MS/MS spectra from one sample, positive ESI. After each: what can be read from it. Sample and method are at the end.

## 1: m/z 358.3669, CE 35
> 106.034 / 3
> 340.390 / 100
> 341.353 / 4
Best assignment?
Best ion formula, uncertain: C22H48NO2+. A better scan would help confirm this. Much of the strong signal is not assigned to this ion. RT 4795 s.

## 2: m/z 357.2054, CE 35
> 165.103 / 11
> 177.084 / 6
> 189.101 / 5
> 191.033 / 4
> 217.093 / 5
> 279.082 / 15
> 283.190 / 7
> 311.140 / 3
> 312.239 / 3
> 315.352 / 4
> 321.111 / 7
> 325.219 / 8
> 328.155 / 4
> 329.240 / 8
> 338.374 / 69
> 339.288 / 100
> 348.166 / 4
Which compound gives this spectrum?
Best ion formula, uncertain: C22H29O4+. This ion alone may not settle the call. Much of the strong signal is not assigned to this ion. RT 4791 s.

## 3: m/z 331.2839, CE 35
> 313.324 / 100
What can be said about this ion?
Best ion formula, uncertain: C19H39O4+. A better scan would help confirm this. Much of the strong signal is not assigned to this ion. RT 4758 s.

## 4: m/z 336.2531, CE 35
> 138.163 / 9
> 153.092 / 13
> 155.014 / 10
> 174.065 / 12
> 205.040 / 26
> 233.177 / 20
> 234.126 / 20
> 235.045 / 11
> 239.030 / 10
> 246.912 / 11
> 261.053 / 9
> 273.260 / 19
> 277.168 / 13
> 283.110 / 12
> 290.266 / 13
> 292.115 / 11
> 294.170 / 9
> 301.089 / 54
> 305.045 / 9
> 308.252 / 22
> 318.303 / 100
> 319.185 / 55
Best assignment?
Best ion formula, uncertain: C20H34NO3+. Much of the strong signal is not assigned to this ion. RT 4766 s.

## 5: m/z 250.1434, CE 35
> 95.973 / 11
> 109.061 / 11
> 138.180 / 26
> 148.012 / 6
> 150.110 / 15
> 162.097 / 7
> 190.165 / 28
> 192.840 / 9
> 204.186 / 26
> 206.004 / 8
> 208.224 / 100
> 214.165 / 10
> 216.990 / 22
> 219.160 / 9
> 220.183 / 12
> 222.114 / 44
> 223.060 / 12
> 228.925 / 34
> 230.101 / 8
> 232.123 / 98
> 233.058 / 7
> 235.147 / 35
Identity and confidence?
Best ion formula, uncertain: C14H20NO3+. Much of the strong signal is not assigned to this ion. RT 4746 s.

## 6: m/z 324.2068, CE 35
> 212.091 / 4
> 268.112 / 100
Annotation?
Best ion formula, uncertain: C20H26N3O+. A better scan would help confirm this. Much of the strong signal is not assigned to this ion. RT 4822 s.

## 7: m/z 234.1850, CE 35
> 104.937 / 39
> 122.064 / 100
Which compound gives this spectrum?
Best ion formula, uncertain: C15H24NO+. Much of the strong signal is not assigned to this ion. RT 4819 s.

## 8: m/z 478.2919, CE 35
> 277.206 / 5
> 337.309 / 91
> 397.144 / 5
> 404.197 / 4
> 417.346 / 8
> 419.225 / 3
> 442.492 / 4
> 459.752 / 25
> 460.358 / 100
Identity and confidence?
Best ion formula, uncertain: C23H45NO7P+. A better scan would help confirm this. Much of the strong signal is not assigned to this ion. RT 4778 s.

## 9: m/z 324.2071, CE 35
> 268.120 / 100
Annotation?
Best ion formula, uncertain: C20H26N3O+. A better scan would help confirm this. Much of the strong signal is not assigned to this ion. RT 4792 s.

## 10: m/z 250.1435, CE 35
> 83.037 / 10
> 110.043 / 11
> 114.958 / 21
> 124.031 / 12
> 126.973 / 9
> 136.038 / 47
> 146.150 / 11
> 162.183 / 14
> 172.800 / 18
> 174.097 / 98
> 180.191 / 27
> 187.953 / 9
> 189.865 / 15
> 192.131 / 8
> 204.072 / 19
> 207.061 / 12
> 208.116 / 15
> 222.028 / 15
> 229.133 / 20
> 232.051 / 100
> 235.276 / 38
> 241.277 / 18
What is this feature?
Best ion formula, uncertain: C14H20NO3+. Much of the strong signal is not assigned to this ion. RT 4791 s.

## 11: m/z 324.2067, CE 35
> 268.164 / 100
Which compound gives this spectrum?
Best ion formula, uncertain: C20H26N3O+. A better scan would help confirm this. Much of the strong signal is not assigned to this ion. RT 4820 s.

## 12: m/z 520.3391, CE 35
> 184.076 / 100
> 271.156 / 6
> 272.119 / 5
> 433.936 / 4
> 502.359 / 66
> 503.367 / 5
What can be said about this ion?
Tentatively the lipid LPC 18:2 (C26H50NO7P, [M+H]+). Estimated probability 0.69. RT 4816 s.
Annotated peaks: 184.076 = C12H10NO+

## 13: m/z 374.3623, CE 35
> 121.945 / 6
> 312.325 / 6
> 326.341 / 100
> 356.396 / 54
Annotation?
Best ion formula, uncertain: C22H48NO3+. Estimated probability 0.85. RT 4744 s.
Annotated peaks: 326.341 = C21H44NO+ (CH4O2 lost)

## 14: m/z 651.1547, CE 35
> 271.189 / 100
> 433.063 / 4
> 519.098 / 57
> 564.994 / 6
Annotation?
Formula candidates: C23H32N4O16P+ 0.18. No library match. RT 4803 s.

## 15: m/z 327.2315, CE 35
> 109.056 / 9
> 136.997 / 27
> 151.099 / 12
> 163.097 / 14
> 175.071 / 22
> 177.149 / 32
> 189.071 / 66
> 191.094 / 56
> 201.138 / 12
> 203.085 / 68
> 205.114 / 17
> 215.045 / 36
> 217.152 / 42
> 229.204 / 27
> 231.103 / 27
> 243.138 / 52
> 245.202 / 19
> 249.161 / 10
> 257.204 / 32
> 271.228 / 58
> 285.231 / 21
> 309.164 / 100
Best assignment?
Best ion formula, uncertain: C22H31O2+. A better scan would help confirm this. Much of the strong signal is not assigned to this ion. RT 4857 s.

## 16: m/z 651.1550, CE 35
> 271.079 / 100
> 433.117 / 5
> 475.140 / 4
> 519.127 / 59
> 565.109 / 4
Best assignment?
Formula candidates: C21H37N2O17P2+ 0.10. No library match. RT 4851 s.

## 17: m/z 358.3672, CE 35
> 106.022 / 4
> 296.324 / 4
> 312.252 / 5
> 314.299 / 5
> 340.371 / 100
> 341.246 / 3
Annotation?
Best ion formula, uncertain: C22H48NO2+. Much of the strong signal is not assigned to this ion. RT 4896 s.

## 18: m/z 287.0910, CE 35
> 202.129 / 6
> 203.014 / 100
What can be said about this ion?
Best ion formula, uncertain: C16H15O5+. A better scan would help confirm this. Estimated probability 0.88. RT 4738 s.
Ranked candidates for C16H14O5 [M+H]+: Oxypeucedanin, CC1(C)OC1COc1c2ccoc2cc2oc(=O)ccc12 (25%); Heraclenin, CC1(C)OC1COc1c2occc2cc2ccc(=O)oc12 (5%); Pabulenol, C=C(C)C(O)COc1c2ccoc2cc2oc(=O)ccc12 (4%); none of these (66%)

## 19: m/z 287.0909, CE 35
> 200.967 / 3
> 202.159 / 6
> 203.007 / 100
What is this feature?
Best ion formula, uncertain: C16H15O5+. A better scan would help confirm this. Much of the strong signal is not assigned to this ion. RT 4839 s.

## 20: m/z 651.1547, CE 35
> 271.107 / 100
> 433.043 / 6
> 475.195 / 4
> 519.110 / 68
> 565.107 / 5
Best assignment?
The ion is C29H31O17+. A better scan would help confirm this. Much of the strong signal is not assigned to this ion. RT 4828 s.

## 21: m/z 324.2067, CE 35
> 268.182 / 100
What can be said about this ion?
Best ion formula, uncertain: C20H26N3O+. Estimated probability 0.89. RT 4790 s.
Annotated peaks: 268.182 = C19H24O+•

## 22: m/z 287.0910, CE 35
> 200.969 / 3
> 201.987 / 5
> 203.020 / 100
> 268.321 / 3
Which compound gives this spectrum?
The ion is C16H15O5+. A better scan would help confirm this. Much of the strong signal is not assigned to this ion. RT 4879 s.

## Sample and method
Listed for the study as a whole: Petroselinum crispum, blank sample
Acquired on: LTQ-FT (Thermo Fisher Scientific)
This injection: treatment: greenhouse grown, 15N labeled; tissue: shoot; cultivar: Paramount; organism: Petroselinum crispum
Study: LC-MS analysis of parsley
